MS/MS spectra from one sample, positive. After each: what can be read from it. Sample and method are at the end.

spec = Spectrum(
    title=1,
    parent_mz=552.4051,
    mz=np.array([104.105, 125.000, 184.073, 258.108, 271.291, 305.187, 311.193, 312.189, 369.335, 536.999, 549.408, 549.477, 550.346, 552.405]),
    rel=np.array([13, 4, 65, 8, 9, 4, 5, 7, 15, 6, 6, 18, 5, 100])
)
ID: A weak lead: LPC 20:0, C28H58NO7P, [M+H]+. Eluted at 9.1 min.

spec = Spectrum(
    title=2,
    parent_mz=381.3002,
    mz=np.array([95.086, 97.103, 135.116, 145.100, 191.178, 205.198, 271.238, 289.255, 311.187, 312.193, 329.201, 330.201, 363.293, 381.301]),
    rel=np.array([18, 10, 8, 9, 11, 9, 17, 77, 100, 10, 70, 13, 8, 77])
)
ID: Tentative composition C23H41O4+. A better scan would help confirm this. Much of the strong signal is not assigned to this ion. Eluted at 9.2 min.

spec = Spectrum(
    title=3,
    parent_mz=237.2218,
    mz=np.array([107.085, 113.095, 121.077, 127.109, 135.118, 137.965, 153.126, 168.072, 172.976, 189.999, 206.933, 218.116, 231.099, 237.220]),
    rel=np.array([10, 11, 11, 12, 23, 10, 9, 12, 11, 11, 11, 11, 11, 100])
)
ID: Small ions: 135.118 C10H15+, 107.085 C8H11+. No confident formula. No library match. Eluted at 9.2 min.

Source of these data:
Organism: Mus musculus
Acquired on: Bruker impact HD (Q-TOF)
Time: embryonic day 17.5
Material: maternal small intestine
Project: Maternal and fetal metabolites during MIA (mouse) Streptomycin/control E17.5
